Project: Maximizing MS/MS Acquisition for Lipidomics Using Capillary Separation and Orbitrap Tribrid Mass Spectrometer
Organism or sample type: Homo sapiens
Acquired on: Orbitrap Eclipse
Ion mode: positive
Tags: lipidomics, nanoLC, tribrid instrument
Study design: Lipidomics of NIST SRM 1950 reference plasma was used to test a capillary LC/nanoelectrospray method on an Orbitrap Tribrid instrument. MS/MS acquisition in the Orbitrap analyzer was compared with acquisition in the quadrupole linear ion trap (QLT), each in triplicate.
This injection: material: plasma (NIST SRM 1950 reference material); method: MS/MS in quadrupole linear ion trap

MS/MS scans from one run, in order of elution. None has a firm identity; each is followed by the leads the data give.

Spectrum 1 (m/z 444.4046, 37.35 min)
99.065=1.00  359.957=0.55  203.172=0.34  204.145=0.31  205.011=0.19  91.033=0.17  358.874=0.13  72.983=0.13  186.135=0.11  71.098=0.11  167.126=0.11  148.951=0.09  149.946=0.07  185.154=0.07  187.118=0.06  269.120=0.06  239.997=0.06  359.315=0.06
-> Peaks explained: 359.315 C21H43O4+, 185.154 C11H21O2+. Tentative composition C26H54NO4+. Some main peaks are unassigned, so the spectrum may be mixed.

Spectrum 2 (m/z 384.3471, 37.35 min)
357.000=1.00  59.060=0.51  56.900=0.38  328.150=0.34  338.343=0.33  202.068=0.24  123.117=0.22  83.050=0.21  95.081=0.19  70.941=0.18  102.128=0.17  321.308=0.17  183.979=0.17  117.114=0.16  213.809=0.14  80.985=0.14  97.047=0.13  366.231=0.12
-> Tentative composition C23H46NO3+. Some main peaks are unassigned, so the spectrum may be mixed.

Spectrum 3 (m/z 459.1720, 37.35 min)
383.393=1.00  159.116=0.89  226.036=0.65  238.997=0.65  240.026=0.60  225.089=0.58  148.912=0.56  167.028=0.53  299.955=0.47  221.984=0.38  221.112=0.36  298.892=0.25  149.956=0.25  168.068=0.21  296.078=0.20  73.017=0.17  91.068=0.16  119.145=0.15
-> Unknown.

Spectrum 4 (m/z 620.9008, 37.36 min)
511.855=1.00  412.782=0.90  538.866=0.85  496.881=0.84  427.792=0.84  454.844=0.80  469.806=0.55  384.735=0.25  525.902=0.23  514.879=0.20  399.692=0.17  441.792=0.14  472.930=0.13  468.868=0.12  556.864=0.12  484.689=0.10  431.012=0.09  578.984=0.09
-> Likely inorganic or metal-containing ion. Estimated probability 0.65.

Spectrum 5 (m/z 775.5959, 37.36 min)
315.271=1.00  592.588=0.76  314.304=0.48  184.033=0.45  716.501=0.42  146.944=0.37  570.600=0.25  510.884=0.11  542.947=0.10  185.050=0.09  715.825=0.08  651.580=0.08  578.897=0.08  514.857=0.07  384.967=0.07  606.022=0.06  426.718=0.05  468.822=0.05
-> Tentative composition C42H84N2O8P+.

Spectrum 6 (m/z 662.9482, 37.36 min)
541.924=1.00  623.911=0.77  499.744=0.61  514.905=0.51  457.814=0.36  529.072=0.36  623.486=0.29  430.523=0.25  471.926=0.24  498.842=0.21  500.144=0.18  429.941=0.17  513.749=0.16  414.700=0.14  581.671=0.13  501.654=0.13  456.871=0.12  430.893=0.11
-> Likely inorganic or metal-containing ion. Estimated probability 0.65.

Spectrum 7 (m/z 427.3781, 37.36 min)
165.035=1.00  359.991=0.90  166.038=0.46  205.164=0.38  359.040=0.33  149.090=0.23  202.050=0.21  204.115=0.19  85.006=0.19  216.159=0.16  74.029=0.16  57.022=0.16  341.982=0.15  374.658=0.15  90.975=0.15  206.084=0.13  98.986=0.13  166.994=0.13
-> Composition C26H51O4+; not identified further. This scan alone may not settle the call. Some main peaks are unassigned, so the spectrum may be mixed.

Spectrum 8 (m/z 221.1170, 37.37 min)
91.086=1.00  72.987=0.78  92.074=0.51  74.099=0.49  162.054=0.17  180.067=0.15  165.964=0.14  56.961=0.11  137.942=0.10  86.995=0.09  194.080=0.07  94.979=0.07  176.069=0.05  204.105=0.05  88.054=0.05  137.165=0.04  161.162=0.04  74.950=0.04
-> Losses from the precursor: C5H7NO3 to 92.074.

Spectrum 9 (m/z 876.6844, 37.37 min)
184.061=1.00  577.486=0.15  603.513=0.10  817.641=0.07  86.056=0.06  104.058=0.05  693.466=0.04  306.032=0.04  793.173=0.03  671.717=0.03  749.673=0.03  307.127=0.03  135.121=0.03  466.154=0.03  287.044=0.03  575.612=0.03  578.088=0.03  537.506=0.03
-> Tentative composition C52H95NO7P+. This scan alone may not settle the call.

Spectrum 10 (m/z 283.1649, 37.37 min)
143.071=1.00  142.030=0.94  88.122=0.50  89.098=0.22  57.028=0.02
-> Tentative composition C14H23N2O4+. This scan alone may not settle the call.

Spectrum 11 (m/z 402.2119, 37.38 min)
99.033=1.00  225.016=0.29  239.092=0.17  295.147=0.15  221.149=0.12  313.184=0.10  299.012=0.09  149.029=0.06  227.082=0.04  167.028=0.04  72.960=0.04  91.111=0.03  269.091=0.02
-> Likely siloxane background ion. This scan alone may not settle the call. Estimated probability 0.93.

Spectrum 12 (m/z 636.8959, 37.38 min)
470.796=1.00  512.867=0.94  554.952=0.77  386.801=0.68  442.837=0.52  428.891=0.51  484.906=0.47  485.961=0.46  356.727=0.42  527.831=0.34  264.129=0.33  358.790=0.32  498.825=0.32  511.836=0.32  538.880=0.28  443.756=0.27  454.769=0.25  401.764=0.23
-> Likely inorganic or metal-containing ion. Estimated probability 0.65.

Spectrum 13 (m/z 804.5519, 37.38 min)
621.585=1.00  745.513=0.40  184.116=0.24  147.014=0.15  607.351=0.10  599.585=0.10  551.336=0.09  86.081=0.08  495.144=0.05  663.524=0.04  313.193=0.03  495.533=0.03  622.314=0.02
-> Composition C44H80NNaO8P+; not identified further. This scan alone may not settle the call.

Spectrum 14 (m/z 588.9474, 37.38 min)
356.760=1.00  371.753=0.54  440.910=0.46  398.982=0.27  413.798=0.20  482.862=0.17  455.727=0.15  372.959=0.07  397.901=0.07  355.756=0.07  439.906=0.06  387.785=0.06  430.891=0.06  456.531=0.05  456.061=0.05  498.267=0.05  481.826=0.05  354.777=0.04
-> Likely inorganic or metal-containing ion. Estimated probability 0.65.

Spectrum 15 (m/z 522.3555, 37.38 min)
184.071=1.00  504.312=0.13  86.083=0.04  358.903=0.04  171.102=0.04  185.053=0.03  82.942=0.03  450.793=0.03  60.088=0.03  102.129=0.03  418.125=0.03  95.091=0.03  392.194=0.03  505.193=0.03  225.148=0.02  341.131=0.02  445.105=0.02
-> Composition C26H53NO7P+; not identified further.
